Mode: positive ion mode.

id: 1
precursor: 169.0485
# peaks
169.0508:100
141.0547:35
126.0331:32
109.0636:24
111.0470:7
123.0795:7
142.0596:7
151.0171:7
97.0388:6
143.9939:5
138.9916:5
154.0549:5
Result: By mass alone: 141.0547 C7H9O3+, 97.0388 C4H5N2O+. Eluted at 96 s.

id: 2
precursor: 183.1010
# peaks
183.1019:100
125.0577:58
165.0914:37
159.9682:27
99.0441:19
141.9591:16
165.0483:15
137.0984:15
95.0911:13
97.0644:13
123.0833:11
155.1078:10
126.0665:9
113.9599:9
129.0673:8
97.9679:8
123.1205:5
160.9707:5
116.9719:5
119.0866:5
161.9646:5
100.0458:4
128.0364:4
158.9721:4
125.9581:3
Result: The ion is C10H15O3+. A better scan would help confirm this. Eluted at 91 s.

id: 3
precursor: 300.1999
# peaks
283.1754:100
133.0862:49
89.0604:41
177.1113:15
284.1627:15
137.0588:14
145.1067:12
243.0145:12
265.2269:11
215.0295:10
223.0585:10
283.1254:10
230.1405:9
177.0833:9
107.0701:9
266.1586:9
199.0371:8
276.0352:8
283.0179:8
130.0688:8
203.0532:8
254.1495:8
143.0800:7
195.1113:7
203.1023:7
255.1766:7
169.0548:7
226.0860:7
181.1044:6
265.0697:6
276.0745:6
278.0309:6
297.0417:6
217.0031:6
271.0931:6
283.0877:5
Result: Tentatively Hexaethylene glycol, OCCOCCOCCOCCOCCOCCO (C12H26O7, [M+NH4]+). A better scan would help confirm this. Estimated probability 0.53. Eluted at 108 s.
Structure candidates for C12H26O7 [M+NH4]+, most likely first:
- Hexaethylene glycol, OCCOCCOCCOCCOCCOCCO, p=0.53
- none of these, p=0.47

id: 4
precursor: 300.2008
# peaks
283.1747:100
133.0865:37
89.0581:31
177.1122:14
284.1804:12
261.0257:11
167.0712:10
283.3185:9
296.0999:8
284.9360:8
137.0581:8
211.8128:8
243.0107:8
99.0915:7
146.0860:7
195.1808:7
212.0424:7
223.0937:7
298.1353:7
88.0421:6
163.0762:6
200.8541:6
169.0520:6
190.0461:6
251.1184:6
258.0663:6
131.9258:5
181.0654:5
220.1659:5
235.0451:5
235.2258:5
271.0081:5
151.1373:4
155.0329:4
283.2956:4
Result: Precursor loses NH3 to 283.1747. Tentatively Hexaethylene glycol, OCCOCCOCCOCCOCCOCCO (C12H26O7, [M+NH4]+). A better scan would help confirm this. Estimated probability 0.54. Eluted at 109 s.
Structure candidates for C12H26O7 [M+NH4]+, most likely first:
- Hexaethylene glycol, OCCOCCOCCOCCOCCOCCO, p=0.54
- none of these, p=0.46

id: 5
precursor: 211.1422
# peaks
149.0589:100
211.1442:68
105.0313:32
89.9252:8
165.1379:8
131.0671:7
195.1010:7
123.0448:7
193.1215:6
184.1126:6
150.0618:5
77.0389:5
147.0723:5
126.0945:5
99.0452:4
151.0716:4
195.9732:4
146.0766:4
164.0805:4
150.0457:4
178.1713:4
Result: By mass alone: 165.1379 C10H17N2+. Eluted at 113 s.

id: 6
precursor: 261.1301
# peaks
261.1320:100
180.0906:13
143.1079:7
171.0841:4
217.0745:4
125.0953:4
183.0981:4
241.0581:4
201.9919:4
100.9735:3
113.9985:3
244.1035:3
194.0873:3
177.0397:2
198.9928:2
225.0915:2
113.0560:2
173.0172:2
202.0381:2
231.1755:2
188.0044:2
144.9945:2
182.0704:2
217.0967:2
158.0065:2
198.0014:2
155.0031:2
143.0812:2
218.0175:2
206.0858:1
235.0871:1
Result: Precursor loses NH3 to 244.1035. By mass alone: 143.0812 C6H11N2O2+. Eluted at 58 s.

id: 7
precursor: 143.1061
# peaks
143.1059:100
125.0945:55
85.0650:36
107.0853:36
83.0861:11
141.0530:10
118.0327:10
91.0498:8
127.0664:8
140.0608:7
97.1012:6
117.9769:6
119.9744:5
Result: Precursor loses H2O to 125.0945, 2 H2O to 107.0853, CH2O2 to 97.1012. The ion is C8H15O2+. A better scan would help confirm this. Eluted at 55 s.

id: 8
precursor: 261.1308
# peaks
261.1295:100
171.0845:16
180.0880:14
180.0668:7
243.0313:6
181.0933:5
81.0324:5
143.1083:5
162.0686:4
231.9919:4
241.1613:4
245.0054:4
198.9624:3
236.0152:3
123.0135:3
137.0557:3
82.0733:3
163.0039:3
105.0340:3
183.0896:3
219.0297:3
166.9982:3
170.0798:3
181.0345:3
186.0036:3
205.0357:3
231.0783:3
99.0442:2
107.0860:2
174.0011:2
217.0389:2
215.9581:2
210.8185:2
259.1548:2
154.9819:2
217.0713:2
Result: Tentative composition C10H22NaO6+. Another ion of the same compound would help confirm this. Eluted at 58 s.

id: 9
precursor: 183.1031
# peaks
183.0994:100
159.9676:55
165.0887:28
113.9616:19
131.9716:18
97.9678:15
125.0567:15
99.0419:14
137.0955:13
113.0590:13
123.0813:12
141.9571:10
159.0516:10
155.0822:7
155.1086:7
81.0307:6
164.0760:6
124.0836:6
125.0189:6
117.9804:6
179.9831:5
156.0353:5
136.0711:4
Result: Reads as inorganic or metal-containing ion. A better scan would help confirm this. Estimated probability 0.78. Eluted at 89 s.

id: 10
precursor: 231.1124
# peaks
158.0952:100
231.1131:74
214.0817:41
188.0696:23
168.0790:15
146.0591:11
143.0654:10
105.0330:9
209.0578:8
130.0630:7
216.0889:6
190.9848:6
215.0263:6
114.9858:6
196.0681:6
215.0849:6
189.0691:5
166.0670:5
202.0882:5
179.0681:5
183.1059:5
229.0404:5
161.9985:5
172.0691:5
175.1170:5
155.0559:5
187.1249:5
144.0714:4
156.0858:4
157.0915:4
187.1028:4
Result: Fragment formulas: 188.0696 C11H10NO2+, 158.0952 C11H12N+, 146.0591 C9H8NO+, 105.0330 C7H5O+. C13H15N2O2+; most likely C13H14N2O2 as [M+H]+. No structure assigned. Estimated probability 0.86. Eluted at 104 s.
Structure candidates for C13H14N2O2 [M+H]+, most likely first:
- Tetrahydroharman-3-carboxylic acid, CC1NC(C(=O)O)Cc2c1[nH]c1ccccc21, p=0.22
- none of these, p=0.78

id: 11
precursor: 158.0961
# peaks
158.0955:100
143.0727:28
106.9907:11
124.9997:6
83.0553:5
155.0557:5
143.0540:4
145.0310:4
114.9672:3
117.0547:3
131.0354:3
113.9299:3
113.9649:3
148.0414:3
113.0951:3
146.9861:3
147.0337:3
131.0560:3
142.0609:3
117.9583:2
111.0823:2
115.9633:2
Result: The ion is C11H12N+. May be an in-source fragment. Eluted at 108 s.

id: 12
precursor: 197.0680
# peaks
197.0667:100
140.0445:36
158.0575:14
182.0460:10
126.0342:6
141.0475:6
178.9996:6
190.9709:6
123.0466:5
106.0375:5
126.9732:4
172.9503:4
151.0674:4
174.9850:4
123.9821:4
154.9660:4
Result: The ion is C7H9N4O3+. A better scan would help confirm this. Eluted at 52 s.

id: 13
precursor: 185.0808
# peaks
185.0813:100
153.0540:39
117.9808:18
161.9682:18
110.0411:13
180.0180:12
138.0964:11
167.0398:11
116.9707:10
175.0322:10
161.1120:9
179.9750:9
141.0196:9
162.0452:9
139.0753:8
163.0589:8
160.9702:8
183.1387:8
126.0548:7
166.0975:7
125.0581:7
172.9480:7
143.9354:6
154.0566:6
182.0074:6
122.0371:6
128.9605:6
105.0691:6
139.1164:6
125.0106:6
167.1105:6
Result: Precursor loses CH4O to 153.0540, CH2O2 to 139.0753. Fragment formulas: 153.0540 C8H9O3+, 139.0753 C8H11O2+, 105.0691 C8H9+. The ion is C9H13O4+. Eluted at 115 s.

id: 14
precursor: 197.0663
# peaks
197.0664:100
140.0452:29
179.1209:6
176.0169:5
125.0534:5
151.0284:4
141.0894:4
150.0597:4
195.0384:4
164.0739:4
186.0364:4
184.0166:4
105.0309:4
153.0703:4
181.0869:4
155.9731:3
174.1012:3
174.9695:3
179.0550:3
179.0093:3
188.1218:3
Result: The ion is C7H9N4O3+. A better scan would help confirm this. Eluted at 48 s.

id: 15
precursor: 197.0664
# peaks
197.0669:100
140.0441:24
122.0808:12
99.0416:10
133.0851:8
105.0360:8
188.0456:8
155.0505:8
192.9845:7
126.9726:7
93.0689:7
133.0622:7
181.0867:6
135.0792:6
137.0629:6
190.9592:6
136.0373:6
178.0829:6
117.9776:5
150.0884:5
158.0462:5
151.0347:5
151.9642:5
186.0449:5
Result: The ion is C7H9N4O3+. A better scan would help confirm this. Eluted at 48 s.

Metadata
Species: Homo sapiens
MS platform: maXis
Study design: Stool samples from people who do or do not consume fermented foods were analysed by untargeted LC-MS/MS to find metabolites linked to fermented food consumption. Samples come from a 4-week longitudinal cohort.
Material: feces
Dataset: Danone fermentation study
MassIVE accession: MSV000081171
